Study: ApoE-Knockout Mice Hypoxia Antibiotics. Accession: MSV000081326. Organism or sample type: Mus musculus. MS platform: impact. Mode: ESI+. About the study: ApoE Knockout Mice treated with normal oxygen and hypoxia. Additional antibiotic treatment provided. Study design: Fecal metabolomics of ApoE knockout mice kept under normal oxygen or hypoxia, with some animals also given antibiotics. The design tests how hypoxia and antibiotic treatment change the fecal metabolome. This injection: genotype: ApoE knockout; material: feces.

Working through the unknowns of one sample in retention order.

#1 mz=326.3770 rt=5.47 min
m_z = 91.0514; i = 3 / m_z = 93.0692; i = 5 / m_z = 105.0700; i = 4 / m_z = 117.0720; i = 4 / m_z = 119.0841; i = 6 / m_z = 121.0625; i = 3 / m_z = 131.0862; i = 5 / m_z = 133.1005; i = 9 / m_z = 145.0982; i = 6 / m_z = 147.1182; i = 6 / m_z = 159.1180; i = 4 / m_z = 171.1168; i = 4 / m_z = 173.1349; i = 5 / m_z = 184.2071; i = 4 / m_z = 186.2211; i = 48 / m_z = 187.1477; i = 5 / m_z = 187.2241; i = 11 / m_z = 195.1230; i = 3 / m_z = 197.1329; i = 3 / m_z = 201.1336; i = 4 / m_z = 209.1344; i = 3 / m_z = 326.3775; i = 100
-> Best ion formula, uncertain: C22H48N+.

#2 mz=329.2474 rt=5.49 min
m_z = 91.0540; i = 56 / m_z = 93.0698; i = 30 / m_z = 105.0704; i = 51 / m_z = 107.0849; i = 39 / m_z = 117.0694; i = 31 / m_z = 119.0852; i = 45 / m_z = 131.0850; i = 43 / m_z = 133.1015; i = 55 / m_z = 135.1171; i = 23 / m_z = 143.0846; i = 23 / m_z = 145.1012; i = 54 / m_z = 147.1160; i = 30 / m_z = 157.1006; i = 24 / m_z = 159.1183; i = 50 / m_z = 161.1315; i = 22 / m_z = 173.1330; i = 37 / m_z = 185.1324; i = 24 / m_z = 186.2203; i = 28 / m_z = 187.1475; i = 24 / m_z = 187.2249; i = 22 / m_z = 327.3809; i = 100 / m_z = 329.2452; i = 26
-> A weak lead: FA 22:6, C22H32O2, [M+H]+.
Assigned peaks: 91.0540 = C7H7+ | 93.0698 = C7H9+ | 105.0704 = C8H9+ | 107.0849 = C8H11+ | 117.0694 = C9H9+ | 119.0852 = C9H11+ | 131.0850 = C10H11+ | 133.1015 = C10H13+ | 135.1171 = C10H15+ | 143.0846 = C11H11+ | 145.1012 = C11H13+ | 147.1160 = C11H15+ | 157.1006 = C12H13+ | 161.1315 = C12H17+ | 173.1330 = C13H17+ | 185.1324 = C14H17+ | 187.1475 = C14H19+ | 329.2452 = C22H33O2+ (precursor)

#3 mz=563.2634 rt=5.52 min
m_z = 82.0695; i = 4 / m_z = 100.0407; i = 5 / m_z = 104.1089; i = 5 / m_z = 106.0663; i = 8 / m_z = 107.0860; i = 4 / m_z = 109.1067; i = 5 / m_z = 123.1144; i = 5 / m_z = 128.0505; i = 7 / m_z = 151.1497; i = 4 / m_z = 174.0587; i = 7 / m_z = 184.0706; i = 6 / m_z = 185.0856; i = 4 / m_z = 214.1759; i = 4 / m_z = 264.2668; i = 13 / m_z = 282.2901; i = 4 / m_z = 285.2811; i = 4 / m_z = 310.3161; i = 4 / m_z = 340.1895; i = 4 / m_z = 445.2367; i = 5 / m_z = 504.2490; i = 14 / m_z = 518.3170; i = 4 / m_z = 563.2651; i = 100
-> By mass alone: 107.0860 C8H11+. Formula: undetermined. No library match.

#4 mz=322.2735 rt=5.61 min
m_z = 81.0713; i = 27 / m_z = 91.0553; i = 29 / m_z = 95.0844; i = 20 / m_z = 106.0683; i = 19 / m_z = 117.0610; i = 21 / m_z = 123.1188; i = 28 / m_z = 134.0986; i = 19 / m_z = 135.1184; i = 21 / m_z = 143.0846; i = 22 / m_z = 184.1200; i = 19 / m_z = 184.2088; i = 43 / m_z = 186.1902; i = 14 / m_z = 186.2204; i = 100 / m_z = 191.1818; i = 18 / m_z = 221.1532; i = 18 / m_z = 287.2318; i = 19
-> Composition C20H36NO2+; not identified further.

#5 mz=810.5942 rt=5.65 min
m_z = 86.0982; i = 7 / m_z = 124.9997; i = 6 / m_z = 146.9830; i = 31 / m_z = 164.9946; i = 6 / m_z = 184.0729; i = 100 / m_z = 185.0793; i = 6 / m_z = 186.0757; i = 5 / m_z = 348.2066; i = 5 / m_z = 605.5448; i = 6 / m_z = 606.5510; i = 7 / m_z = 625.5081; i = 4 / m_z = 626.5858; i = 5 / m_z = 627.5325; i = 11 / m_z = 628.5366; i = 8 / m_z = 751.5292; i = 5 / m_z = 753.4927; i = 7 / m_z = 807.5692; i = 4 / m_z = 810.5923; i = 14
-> Likely formula C46H84NO8P ([M+H]+, ion C46H85NO8P+). Likely class: Glycerophospholipids. A better scan would help confirm this.
Assigned peaks: 124.9997 = C2H6O4P+ | 146.9830 = C4H4O4P+ | 164.9946 = C4H6O5P+ | 184.0729 = C5H15NO4P+ | 626.5858 = C42H76NO2+ | 627.5325 = C41H71O4+ | 751.5292 = C43H76O8P+ | 810.5923 = C46H85NO8P+ (precursor)

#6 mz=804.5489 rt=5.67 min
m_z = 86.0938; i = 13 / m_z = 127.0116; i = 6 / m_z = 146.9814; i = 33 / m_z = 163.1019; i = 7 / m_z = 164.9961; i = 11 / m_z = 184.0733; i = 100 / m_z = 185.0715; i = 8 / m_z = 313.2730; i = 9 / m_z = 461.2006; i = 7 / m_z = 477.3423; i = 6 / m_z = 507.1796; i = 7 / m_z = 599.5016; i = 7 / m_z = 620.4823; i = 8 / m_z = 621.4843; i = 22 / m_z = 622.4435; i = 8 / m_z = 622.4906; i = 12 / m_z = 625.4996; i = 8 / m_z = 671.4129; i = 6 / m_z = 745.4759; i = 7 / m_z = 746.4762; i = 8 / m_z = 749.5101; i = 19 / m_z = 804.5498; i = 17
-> A weak lead: PC 38:7, C46H78NO8P, [M+H]+. A better scan would help confirm this.
Assigned peaks: 184.0733 = C5H15NO4P+ | 313.2730 = C19H37O3+ | 599.5016 = C39H67O4+ | 620.4823 = C44H62NO+ | 745.4759 = C43H70O8P+ | 746.4762 = C42H69NO8P+ | 749.5101 = C43H74O8P+ | 804.5498 = C46H79NO8P+ (precursor)

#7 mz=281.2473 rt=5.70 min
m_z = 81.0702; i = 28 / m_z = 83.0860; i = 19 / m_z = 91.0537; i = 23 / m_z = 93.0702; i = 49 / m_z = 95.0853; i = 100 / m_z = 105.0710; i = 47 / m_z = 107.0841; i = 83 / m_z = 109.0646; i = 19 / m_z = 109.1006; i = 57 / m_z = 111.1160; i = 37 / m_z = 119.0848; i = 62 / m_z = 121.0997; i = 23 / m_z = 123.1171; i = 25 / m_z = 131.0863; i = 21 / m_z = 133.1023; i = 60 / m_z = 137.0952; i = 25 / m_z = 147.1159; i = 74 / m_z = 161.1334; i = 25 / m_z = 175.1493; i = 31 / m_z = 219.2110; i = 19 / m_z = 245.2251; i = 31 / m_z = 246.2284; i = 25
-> Composition C18H33O2+; not identified further. Likely class: Fatty Acyls. A better scan would help confirm this.
Assigned peaks: 81.0702 = C6H9+ | 83.0860 = C6H11+ | 91.0537 = C7H7+ | 93.0702 = C7H9+ | 95.0853 = C7H11+ | 109.0646 = C7H9O+ | 109.1006 = C8H13+ | 111.1160 = C8H15+ | 119.0848 = C9H11+ | 123.1171 = C9H15+ | 137.0952 = C9H13O+ | 147.1159 = C11H15+ | 219.2110 = C16H27+ | 245.2251 = C18H29+

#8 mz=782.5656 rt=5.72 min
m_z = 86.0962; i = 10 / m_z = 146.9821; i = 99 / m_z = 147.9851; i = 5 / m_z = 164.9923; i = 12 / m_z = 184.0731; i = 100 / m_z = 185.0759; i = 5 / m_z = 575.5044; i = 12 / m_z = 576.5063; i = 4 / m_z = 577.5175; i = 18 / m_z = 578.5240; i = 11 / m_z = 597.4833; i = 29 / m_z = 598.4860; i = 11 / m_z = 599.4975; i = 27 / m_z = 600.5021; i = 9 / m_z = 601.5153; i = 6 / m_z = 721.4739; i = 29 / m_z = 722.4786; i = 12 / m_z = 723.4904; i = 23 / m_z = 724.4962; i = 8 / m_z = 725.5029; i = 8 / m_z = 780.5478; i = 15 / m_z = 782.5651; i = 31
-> Best ion formula, uncertain: C42H82NNaO8P+. Likely class: Glycerophospholipids.
Assigned peaks: 86.0962 = C5H12N+ | 146.9821 = C2H5NaO4P+ | 164.9923 = C2H7NaO5P+ | 599.4975 = C37H68NaO4+ | 723.4904 = C39H73NaO8P+ | 782.5651 = C42H82NNaO8P+ (precursor)

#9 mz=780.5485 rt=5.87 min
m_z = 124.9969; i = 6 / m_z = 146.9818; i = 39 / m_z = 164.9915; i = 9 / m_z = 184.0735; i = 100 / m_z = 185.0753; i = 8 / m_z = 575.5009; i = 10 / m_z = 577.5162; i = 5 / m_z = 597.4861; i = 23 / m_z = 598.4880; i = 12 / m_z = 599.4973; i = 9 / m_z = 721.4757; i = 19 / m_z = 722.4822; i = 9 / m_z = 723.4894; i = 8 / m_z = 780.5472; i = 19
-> Best ion formula, uncertain: C42H80NNaO8P+. Likely class: Glycerophospholipids.
Assigned peaks: 146.9818 = C2H5NaO4P+ | 164.9915 = C2H7NaO5P+ | 599.4973 = C37H68NaO4+ | 721.4757 = C39H71NaO8P+ | 723.4894 = C39H73NaO8P+ | 780.5472 = C42H80NNaO8P+ (precursor)

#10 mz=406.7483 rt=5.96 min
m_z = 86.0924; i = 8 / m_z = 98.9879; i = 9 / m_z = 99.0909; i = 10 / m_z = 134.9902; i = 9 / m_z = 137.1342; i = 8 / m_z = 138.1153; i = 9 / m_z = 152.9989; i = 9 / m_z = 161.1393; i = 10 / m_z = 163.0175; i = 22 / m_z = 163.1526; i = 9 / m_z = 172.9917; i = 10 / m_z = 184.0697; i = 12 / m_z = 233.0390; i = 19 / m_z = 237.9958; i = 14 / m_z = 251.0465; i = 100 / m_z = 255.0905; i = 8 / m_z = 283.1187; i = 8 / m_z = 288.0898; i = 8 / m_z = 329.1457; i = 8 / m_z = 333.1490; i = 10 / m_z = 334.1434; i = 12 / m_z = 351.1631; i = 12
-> By mass alone: 161.1393 C6H17N4O+, 99.0909 C5H11N2+. Formula: undetermined. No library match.

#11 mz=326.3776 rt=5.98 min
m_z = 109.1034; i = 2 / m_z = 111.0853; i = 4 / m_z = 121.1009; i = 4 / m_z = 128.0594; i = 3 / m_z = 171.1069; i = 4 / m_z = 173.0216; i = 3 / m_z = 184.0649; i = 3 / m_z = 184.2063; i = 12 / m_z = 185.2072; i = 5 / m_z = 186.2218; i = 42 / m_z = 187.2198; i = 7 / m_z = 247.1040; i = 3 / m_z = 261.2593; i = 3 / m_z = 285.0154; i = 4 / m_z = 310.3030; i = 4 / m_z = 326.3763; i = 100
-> Likely Didecyl-dimethylammonium, CCCCCCCCCC[N+](C)(C)CCCCCCCCCC or a close isomer (C22H48N, [M]+). Likely class: Organonitrogen compounds.
Possible structures for C22H48N [M]+ (probability): 34% Didecyl-dimethylammonium, CCCCCCCCCC[N+](C)(C)CCCCCCCCCC | 66% none of these
Assigned peaks: 184.2063 = C12H26N+ | 186.2218 = C12H28N+ | 326.3763 = C22H48N+ (precursor)

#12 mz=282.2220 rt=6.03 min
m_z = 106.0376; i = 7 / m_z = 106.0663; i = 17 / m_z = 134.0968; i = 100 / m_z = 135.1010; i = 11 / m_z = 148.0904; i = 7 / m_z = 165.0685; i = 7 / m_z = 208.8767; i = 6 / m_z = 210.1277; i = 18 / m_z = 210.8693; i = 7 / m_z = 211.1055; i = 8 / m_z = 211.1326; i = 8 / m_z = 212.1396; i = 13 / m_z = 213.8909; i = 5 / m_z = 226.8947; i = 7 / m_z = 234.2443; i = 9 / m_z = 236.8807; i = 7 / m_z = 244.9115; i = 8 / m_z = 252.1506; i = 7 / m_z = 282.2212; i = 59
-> Likely formula C20H27N ([M+H]+, ion C20H28N+). A better scan would help confirm this.
Possible structures for C20H27N [M+H]+ (probability): 23% N-phenyl-4-(2,4,4-trimethylpentan-2-yl)aniline, CC(C)(C)CC(C)(C)c1ccc(Nc2ccccc2)cc1 | 3% DBDPA, CC(C)(C)c1ccc(Nc2ccc(C(C)(C)C)cc2)cc1 | 74% none of these
Assigned peaks: 134.0968 = C9H12N+ | 210.1277 = C15H16N+ | 282.2212 = C20H28N+ (precursor)

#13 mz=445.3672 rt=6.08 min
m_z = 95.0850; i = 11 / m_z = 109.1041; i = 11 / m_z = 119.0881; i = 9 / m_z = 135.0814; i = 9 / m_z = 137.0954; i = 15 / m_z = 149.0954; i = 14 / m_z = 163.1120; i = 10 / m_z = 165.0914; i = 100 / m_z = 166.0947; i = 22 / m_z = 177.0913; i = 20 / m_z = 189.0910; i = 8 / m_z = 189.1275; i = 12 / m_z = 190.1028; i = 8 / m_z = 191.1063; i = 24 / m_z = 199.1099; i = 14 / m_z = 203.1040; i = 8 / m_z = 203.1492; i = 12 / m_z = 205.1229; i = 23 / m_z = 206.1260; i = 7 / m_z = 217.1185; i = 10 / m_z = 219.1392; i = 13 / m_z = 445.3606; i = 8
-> Best ion formula, uncertain: C29H49O3+. Likely class: Prenol lipids.
Assigned peaks: 95.0850 = C7H11+ | 137.0954 = C9H13O+ | 149.0954 = C10H13O+ | 163.1120 = C11H15O+ | 165.0914 = C10H13O2+ | 177.0913 = C11H13O2+ | 189.0910 = C12H13O2+ | 189.1275 = C13H17O+ | 191.1063 = C12H15O2+ | 205.1229 = C13H17O2+

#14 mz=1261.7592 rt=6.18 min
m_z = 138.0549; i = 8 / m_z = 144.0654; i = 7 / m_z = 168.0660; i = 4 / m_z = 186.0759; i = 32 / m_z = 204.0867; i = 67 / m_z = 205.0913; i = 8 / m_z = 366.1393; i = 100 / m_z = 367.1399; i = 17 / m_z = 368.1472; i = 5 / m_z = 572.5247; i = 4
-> By mass alone: 144.0654 C6H10NO3+, 138.0549 C7H8NO2+. Formula: undetermined. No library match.

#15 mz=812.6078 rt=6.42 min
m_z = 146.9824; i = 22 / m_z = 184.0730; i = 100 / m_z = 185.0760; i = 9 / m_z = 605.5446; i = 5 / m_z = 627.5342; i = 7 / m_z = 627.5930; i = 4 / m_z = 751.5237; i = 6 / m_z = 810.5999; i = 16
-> A weak lead: PC 38:4, C46H84NO8P, [M+H]+. What was isolated is the M+2 isotope of that ion.
